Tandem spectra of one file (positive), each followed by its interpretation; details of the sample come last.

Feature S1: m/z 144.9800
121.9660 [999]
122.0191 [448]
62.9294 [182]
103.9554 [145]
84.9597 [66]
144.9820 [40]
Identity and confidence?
Reads as inorganic or metal-containing ion. Confidence 0.80. RT = 5.7 min

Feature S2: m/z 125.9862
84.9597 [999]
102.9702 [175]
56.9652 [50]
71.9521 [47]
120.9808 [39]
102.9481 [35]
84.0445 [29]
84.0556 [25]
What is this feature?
Reads as calcium adduct ion (CaC3H4NO2+). Confidence 0.65. RT = 5.7 min

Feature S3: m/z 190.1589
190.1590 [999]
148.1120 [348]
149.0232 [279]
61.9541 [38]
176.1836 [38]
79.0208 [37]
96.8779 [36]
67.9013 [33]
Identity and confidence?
Likely formula C13H19N ([M+H]+, ion C13H20N+). RT = 5.7 min

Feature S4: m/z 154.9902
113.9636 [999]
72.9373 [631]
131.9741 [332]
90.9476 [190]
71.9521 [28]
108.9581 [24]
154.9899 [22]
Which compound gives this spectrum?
Reads as inorganic or metal-containing ion. Confidence 0.80. RT = 5.7 min

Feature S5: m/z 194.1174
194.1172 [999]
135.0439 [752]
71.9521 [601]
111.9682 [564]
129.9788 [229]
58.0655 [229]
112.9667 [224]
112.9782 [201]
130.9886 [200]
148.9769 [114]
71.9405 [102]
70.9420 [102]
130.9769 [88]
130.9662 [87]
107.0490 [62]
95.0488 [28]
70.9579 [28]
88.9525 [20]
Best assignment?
Likely formula C11H16NO2 ([M]+, ion C11H16NO2+). Some main peaks are unassigned, so the spectrum may be mixed. RT = 5.8 min

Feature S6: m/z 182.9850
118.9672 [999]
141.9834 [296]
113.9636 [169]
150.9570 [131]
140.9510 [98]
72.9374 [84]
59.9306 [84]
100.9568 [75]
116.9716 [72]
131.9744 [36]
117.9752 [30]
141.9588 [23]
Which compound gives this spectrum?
Reads as inorganic or metal-containing ion. Confidence 0.80. RT = 5.8 min

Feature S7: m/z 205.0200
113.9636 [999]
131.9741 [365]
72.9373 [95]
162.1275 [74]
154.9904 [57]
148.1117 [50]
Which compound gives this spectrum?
Reads as inorganic or metal-containing ion. Confidence 0.80. RT = 5.8 min

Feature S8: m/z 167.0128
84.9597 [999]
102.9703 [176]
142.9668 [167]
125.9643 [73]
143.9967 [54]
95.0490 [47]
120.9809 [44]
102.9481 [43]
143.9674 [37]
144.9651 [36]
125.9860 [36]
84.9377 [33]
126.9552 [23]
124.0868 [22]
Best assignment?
Reads as inorganic or metal-containing ion. Confidence 0.80. RT = 5.8 min

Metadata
Instrument: Q Exactive
Run type: blank
Method: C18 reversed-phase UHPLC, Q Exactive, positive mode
Project: SEED - Rat Cecum
